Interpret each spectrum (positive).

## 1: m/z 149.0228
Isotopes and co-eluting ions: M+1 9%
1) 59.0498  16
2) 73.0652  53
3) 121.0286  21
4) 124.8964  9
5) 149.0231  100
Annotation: Losses from the precursor: CO to 121.0286. Best ion formula, uncertain: C8H5O3+. Retention 20.0 min. Energy setting: 35.

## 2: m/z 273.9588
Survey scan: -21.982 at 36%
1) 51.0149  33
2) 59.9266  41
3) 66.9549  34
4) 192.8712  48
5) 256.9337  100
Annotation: Losses from the precursor: NH3 to 256.9337. Best ion formula, uncertain: C5H6ClN5NaOS2+. A better scan would help confirm this. Retention 20.3 min. Energy setting: 35.

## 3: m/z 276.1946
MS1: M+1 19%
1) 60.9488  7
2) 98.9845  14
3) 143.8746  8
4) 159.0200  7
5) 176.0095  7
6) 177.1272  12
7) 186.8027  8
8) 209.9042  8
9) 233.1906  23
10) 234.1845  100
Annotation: Losses from the precursor: C2H2O to 234.1845, HNCO to 233.1906. Best ion formula, uncertain: C17H26NO2+. Confidence 0.89. Retention 19.7 min. Energy setting: 35.

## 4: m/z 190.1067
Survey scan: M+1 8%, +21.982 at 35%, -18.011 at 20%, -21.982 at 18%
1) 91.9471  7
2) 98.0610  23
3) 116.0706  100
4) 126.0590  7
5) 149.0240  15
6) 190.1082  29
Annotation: The ion is C8H16NO4+. A better scan would help confirm this. Confidence 0.98. Retention 19.8 min. Energy setting: 35.

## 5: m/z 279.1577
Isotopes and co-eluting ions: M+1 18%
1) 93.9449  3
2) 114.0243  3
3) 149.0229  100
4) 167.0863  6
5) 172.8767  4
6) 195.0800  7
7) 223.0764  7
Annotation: C16H23O4+; most likely C16H22O4 as [M+H]+. No structure assigned. Likely class: Benzene and substituted derivatives. Confidence 0.70. Retention 20.0 min. Energy setting: 35.
Possible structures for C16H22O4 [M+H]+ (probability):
- Diisobutyl phthalate, CC(C)COC(=O)c1ccccc1C(=O)OCC(C)C 0.29
- Dibutyl phthalate, CCCCOC(=O)c1ccccc1C(=O)OCCCC 0.05
- MEHP, CCCCC(CC)COC(=O)c1ccccc1C(=O)O 0.03
- other 0.63

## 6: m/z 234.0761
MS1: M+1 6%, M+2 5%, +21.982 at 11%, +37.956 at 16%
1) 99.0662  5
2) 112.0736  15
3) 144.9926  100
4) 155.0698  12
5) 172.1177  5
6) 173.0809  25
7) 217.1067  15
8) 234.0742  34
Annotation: [M+Na]+ of C7H17NO4S; best candidate, uncertain: C[N+](C)(CCO)CCCS(=O)(=O)[O-]. Likely class: Organic sulfonic acids and derivatives. Confidence 0.59. Retention 20.0 min. Energy setting: 35.
Possible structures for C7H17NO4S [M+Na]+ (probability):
- C[N+](C)(CCO)CCCS(=O)(=O)[O-] 0.59
- other 0.41

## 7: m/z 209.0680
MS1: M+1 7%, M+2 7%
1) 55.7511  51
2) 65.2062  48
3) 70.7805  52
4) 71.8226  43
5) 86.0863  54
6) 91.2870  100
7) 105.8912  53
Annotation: The ion is C8H14KN2O2+. This ion alone may not settle the call. Much of the strong signal is not assigned to this ion. Retention 20.1 min. Energy setting: 35.

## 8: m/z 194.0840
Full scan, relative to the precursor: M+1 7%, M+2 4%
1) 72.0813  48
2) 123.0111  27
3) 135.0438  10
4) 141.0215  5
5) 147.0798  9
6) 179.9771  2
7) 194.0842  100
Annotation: Best ion formula, uncertain: C7H16NO3S+. Confidence 0.77. Retention 19.7 min. Energy setting: 35.

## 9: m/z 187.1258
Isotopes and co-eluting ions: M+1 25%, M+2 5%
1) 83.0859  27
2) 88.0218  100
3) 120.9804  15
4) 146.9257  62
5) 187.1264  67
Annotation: Likely 3-cyclohexyl-1,1-dimethylthiourea, CN(C)C(=S)NC1CCCCC1 (C9H18N2S, [M+H]+). A better scan would help confirm this. Confidence 0.73. Retention 19.8 min. Energy setting: 35.
Possible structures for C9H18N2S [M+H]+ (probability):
- 3-cyclohexyl-1,1-dimethylthiourea, CN(C)C(=S)NC1CCCCC1 0.73
- other 0.27

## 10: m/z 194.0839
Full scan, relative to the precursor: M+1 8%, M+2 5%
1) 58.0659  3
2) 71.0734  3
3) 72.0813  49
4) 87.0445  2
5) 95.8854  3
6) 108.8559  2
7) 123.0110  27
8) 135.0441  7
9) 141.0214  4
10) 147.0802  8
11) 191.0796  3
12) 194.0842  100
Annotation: Best ion formula, uncertain: C7H16NO3S+. Confidence 0.77. Retention 20.1 min. Energy setting: 35.

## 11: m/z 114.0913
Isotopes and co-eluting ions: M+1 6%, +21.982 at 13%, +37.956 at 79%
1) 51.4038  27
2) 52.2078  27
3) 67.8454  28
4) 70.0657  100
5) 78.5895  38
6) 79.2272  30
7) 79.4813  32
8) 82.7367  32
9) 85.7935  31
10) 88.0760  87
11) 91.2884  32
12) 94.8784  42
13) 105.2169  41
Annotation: The ion is C6H12NO+. Much of the strong signal is not assigned to this ion. Retention 19.9 min. Energy setting: 35.

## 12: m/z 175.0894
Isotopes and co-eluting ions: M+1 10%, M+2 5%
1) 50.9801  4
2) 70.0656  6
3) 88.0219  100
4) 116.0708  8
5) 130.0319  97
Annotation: Losses from the precursor: C2H7N to 130.0319. [M+H]+ of C7H14N2OS; best candidate, uncertain: N,N-dimethylmorpholine-4-carbothioamide, CN(C)C(=S)N1CCOCC1. Confidence 0.59. Retention 20.1 min. Energy setting: 35.
Possible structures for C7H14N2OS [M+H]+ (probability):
- N,N-dimethylmorpholine-4-carbothioamide, CN(C)C(=S)N1CCOCC1 0.59
- other 0.41

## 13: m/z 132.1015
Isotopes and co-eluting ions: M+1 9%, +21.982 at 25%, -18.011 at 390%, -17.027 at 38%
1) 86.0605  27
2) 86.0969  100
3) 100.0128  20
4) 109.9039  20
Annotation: Losses from the precursor: CH2O2 to 86.0969, C2H6O to 86.0605. C6H14NO2+; most likely C6H13NO2 as [M+H]+. No structure assigned. Likely class: Carboxylic acids and derivatives. Confidence 0.84. Retention 20.0 min. Energy setting: 35.
Possible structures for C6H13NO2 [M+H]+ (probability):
- Leucine, CC(C)CC(N)C(=O)O 0.27
- Isoleucine, CCC(C)C(N)C(=O)O 0.03
- other 0.70

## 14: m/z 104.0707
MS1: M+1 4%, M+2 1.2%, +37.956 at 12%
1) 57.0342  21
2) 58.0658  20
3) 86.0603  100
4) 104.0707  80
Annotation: Losses from the precursor: H2O to 86.0603, CH2O2 to 58.0658. [M+H]+ of C4H9NO2; best candidate, uncertain: 3-aminoisobutanoic acid, CC(CN)C(=O)O. Confidence 0.62. Retention 20.0 min. Energy setting: 35.
Possible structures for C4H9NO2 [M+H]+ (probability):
- 3-aminoisobutanoic acid, CC(CN)C(=O)O 0.62
- other 0.38

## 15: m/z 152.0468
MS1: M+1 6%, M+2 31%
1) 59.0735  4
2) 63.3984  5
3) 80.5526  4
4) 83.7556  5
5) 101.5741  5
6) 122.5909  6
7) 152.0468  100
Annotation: The ion is C6H11KNO+. This ion alone may not settle the call. Retention 19.8 min. Energy setting: 35.

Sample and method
Species: Mus musculus
MS platform: Thermo Q Exactive Orbitrap
Study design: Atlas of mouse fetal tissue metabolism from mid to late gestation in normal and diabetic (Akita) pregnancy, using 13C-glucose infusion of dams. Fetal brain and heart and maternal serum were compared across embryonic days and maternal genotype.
Genotype: wild type dam
Treatment: 13C-glucose infusion of dam for 3 hours
Material: maternal serum
Health: normal pregnancy (euglycemic)
Time: embryonic day 18
Study: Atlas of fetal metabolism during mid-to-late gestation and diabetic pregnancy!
